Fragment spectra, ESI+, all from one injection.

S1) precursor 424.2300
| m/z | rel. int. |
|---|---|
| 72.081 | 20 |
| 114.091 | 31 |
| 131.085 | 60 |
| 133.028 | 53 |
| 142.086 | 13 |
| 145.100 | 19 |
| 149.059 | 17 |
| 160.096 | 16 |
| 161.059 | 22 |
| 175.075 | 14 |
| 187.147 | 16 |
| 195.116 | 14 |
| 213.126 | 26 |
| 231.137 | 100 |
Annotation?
Fragments with one fitting formula: 145.100 C11H13+, 131.085 C10H11+, 114.091 C6H12NO+, 72.081 C4H10N+. Formula candidates: C22H34NO7+ (score 0.27, explains 100%). RT 8.7 min.

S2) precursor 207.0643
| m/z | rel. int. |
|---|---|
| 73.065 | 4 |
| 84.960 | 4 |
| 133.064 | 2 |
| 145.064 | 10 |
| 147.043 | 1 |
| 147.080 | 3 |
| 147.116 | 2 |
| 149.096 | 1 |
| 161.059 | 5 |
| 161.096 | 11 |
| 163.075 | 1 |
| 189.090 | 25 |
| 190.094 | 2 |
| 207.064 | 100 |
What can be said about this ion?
Precursor loses CH2O2 to 161.059. Composition C11H11O4+; not identified further. RT 8.5 min.

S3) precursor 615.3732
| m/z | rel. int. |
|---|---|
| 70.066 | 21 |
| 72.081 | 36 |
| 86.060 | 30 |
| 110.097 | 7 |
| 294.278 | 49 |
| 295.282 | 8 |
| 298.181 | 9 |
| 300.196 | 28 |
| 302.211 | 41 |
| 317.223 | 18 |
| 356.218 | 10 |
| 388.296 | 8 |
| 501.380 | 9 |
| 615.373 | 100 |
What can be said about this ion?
Fragments with one fitting formula: 110.097 C7H12N+, 86.060 C4H8NO+, 72.081 C4H10N+, 70.066 C4H8N+. Commonly read as 70.066 (proline immonium), though other structures fit. RT 8.2 min.

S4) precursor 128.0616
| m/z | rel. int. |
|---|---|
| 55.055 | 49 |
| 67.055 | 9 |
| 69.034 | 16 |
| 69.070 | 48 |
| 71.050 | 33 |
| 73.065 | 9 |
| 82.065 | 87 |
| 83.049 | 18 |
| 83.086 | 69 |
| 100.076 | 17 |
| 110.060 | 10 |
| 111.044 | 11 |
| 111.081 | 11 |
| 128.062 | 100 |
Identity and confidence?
Fragments with one fitting formula: 67.055 C5H7+. RT 8.7 min.

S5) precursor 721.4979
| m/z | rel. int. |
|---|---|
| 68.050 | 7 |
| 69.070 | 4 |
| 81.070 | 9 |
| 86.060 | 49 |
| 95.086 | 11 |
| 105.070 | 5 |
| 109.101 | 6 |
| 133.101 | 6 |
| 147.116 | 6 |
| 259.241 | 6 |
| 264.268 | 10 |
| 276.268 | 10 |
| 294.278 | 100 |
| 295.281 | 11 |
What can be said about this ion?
Fragments with one fitting formula: 147.116 C11H15+, 133.101 C10H13+, 109.101 C8H13+, 105.070 C8H9+, 95.086 C7H11+, 86.060 C4H8NO+, 81.070 C6H9+, 68.050 C4H6N+. Formula candidates: C40H69N2O9+ (score 0.16, explains 95%). RT 8.2 min.

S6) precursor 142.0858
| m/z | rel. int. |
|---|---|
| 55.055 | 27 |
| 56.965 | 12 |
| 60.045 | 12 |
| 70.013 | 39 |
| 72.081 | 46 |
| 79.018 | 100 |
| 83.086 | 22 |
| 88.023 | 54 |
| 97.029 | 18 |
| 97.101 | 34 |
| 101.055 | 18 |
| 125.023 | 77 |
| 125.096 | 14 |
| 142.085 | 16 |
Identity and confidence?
Precursor loses C2H7N to 97.029. Composition C7H12NO2+; not identified further. RT 8.5 min.

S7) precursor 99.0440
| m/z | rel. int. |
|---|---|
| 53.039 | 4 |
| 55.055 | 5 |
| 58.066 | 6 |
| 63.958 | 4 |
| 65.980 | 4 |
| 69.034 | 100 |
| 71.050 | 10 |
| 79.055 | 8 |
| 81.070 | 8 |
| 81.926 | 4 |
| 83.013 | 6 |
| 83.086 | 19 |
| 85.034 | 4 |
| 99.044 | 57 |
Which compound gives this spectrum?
Precursor loses CO to 71.050, CH2O to 69.034. Ion formula probably C5H7O2+. Confidence 0.62. RT 8.6 min.

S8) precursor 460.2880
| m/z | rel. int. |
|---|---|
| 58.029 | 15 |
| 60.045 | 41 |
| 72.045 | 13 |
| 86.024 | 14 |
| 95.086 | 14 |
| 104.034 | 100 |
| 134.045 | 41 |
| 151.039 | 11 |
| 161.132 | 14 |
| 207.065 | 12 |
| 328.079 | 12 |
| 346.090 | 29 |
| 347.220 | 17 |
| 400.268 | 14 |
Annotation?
Precursor loses C2H4O2 to 400.268. Ion formula probably C23H42NO8+. Confidence 0.69. RT 8.4 min.

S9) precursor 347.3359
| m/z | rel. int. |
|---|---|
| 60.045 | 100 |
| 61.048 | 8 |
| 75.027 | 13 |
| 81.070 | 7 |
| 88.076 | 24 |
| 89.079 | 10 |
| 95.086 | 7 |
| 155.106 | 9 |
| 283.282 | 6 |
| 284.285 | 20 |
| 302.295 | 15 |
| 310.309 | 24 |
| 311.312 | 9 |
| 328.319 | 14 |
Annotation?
Fragments with one fitting formula: 95.086 C7H11+, 88.076 C4H10NO+, 81.070 C6H9+, 60.045 C2H6NO+. RT 8.4 min.

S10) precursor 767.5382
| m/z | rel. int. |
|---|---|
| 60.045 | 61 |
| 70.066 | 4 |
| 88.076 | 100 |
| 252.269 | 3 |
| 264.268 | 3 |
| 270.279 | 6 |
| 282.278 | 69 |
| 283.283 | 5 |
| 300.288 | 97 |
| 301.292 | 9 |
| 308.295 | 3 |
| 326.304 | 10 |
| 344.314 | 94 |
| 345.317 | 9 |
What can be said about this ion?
Fragments with one fitting formula: 88.076 C4H10NO+, 60.045 C2H6NO+. RT 8.4 min.

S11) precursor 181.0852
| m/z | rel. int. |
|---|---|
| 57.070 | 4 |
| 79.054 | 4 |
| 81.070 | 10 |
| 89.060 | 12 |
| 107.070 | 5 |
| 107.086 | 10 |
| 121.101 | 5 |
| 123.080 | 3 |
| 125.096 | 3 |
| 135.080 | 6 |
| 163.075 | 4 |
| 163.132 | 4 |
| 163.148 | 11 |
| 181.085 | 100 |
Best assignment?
Precursor loses H2O to 163.075, CH2O2 to 135.080, C2H2O3 to 107.086. C10H13O3+; most likely C10H12O3 as [M+H]+. No structure assigned. Confidence 0.89. RT 8.4 min.

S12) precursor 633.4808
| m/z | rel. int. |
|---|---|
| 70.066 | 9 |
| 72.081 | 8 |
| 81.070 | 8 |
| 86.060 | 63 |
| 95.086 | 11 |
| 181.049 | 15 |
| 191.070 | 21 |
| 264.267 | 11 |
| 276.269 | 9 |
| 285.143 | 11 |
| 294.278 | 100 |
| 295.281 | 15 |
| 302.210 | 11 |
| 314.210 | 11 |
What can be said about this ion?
Ion formula probably C37H65N2O6+. Confidence 0.81. RT 8.3 min.

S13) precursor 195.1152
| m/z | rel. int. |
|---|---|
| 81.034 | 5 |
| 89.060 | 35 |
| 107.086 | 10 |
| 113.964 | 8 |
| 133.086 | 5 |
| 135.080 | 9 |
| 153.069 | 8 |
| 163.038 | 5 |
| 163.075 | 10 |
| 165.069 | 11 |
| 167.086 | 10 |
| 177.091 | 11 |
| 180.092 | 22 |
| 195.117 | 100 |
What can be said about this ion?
Precursor loses C3H6 to 153.069. Ion formula probably C15H15+. This spectrum alone may not be enough to confirm it. RT 8.7 min.

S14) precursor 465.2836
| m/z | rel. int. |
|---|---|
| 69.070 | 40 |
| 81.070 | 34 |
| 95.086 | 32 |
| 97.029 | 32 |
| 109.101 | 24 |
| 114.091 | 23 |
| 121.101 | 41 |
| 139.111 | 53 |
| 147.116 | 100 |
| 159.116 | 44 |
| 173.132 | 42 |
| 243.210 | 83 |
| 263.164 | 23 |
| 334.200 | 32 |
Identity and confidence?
Ion formula probably C26H41O7+. Confidence 0.57. RT 8.5 min.

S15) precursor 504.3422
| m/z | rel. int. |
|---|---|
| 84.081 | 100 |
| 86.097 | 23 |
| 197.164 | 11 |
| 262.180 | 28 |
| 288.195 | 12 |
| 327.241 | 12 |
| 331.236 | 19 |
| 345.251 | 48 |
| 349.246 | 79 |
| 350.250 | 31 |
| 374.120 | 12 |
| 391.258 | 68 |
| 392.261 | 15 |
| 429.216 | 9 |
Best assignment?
Ion formula probably C28H46N3O5+. Confidence 0.51. RT 8.1 min.

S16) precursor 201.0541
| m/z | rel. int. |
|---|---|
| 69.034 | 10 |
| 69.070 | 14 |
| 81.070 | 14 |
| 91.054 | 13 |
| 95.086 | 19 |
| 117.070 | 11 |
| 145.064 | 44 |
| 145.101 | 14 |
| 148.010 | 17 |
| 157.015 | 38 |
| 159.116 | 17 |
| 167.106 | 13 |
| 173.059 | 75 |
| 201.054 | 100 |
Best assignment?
Precursor loses CO to 173.059. Ion formula probably C12H9O3+. RT 8.1 min.

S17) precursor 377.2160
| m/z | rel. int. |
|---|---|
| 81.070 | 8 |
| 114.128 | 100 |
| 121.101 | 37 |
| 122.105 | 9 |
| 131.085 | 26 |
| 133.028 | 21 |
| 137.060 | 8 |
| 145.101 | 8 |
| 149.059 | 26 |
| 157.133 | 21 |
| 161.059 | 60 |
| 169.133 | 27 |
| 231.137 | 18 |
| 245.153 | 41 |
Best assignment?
Fragments with one fitting formula: 145.101 C11H13+, 131.085 C10H11+, 121.101 C9H13+, 114.128 C7H16N+, 81.070 C6H9+. RT 8.5 min.

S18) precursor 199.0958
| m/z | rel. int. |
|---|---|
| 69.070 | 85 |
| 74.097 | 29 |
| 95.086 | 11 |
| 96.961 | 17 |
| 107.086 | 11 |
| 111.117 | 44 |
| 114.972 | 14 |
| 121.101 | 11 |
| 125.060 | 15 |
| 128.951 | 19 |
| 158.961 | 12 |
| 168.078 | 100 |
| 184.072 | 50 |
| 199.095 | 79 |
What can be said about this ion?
Fragments with one fitting formula: 125.060 C7H9O2+, 121.101 C9H13+, 111.117 C8H15+, 107.086 C8H11+, 95.086 C7H11+, 69.070 C5H9+. RT 8.5 min.

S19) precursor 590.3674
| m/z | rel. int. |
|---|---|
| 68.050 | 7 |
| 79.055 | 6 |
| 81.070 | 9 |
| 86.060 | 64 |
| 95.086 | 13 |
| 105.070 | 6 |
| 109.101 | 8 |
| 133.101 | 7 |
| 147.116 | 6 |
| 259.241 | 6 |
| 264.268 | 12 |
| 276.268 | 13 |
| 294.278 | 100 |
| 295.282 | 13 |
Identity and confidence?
Fragments with one fitting formula: 147.116 C11H15+, 133.101 C10H13+, 109.101 C8H13+, 95.086 C7H11+, 86.060 C4H8NO+, 81.070 C6H9+, 79.055 C6H7+, 68.050 C4H6N+. Formula candidates: C33H52NO8+ (score 0.74, explains 95%). RT 8.2 min.

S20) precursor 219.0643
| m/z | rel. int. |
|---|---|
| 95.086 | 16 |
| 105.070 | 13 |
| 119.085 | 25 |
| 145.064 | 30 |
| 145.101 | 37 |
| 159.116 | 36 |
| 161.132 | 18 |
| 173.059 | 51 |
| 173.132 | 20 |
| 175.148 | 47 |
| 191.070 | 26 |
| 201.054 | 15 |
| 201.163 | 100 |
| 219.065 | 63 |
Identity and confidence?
Precursor loses H2O to 201.054, CO to 191.070, CH2O2 to 173.059, C2H2O3 to 145.064. Composition C12H11O4+; not identified further. RT 8.4 min.

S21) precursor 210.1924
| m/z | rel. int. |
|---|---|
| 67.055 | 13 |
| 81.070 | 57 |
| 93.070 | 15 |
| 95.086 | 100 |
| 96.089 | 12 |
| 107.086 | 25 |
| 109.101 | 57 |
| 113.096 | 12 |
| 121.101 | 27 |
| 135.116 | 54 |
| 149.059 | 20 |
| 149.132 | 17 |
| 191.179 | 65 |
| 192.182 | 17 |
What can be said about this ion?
No confident match or formula. RT 8.1 min.

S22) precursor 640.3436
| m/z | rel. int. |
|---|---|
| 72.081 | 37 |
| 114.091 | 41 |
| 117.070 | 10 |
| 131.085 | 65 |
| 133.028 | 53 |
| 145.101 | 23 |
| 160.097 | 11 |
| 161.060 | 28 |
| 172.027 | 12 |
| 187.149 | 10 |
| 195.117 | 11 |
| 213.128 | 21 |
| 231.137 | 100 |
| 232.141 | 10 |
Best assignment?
Fragments with one fitting formula: 160.097 C7H14NO3+, 145.101 C11H13+, 131.085 C10H11+, 117.070 C9H9+, 114.091 C6H12NO+, 72.081 C4H10N+. RT 8.7 min.

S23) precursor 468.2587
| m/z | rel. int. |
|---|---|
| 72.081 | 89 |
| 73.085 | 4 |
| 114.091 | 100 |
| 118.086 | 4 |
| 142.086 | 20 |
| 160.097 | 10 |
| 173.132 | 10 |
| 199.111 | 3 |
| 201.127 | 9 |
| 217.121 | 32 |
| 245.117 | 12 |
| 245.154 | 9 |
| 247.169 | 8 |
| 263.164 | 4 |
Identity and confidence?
Ion formula probably C25H34N5O4+. Confidence 0.59. RT 8.5 min.

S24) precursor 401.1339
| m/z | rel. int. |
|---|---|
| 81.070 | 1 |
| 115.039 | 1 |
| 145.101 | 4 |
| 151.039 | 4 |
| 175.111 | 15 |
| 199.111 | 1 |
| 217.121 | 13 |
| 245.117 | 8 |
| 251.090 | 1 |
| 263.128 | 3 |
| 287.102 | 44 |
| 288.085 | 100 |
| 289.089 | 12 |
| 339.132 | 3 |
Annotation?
Formula candidates: C20H21N2O7+ (score 0.22, explains 89%). RT 8.5 min.

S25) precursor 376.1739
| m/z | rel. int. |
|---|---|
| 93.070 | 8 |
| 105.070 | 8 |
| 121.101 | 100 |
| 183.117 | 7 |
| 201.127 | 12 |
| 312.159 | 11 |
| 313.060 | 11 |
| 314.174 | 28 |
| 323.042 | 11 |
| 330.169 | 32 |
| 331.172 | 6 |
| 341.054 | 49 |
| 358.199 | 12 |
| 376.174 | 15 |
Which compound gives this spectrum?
Precursor loses CH2O2 to 330.169, CH2O2 + H2O to 312.159. C20H26NO6+; most likely C20H25NO6 as [M+H]+. No structure assigned. Confidence 0.78. RT 8.6 min.

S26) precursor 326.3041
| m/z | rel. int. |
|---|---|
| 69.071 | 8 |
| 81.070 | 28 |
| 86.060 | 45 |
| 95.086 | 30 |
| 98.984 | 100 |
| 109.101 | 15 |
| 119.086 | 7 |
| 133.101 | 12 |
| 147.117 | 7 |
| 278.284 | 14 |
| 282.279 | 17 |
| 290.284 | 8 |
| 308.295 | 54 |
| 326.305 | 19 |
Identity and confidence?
Precursor loses H2O to 308.295. C20H40NO2+; most likely C20H39NO2 as [M+H]+. No structure assigned. Confidence 0.92. RT 8.3 min.
Candidates for C20H39NO2 [M+H]+, with the chance of each: 2-amino-1-hydroxyicos-11-en-3-one, CCCCCCCCC=CCCCCCCCC(=O)C(N)CO (0.19); not listed (0.81)

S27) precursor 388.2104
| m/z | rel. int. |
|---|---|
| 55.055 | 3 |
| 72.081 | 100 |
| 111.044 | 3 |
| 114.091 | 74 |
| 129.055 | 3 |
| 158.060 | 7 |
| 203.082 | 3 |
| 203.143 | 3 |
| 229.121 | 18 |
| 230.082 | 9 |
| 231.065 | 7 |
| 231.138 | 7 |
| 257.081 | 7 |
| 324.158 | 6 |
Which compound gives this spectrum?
Ion formula probably C22H30NO5+. Confidence 0.85. RT 8.6 min.

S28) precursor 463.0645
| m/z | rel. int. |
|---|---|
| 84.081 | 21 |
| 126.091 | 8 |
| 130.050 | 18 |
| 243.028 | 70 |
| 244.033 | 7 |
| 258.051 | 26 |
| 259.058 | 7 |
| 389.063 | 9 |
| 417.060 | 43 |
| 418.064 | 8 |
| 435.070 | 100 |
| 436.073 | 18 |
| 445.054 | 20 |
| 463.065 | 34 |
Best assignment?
Precursor loses H2O to 445.054, CO to 435.070, CH2O2 to 417.060. Fragments with one fitting formula: 130.050 C5H8NO3+, 126.091 C7H12NO+, 84.081 C5H10N+. Commonly read as 84.081 (lysine or pipecolate immonium), though other structures fit. Formula candidates: C18H21Cl2N2O8+ (score 0.31, explains 91%). RT 8.3 min.

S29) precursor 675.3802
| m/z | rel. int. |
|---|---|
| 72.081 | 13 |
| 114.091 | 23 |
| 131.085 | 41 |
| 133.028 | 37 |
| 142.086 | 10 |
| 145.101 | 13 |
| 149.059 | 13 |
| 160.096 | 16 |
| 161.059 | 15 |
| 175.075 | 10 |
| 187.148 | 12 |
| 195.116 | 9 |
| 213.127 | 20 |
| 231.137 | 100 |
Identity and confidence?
Fragments with one fitting formula: 145.101 C11H13+, 131.085 C10H11+, 114.091 C6H12NO+, 72.081 C4H10N+. RT 8.7 min.

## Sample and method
Listed for the study as a whole: Bacteria, Fungi
MS platform: Q Exactive Plus
Study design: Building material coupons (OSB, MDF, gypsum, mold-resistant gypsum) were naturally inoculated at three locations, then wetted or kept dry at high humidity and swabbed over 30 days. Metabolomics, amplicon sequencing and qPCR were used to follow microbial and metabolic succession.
Material: building material coupon swab
Setting: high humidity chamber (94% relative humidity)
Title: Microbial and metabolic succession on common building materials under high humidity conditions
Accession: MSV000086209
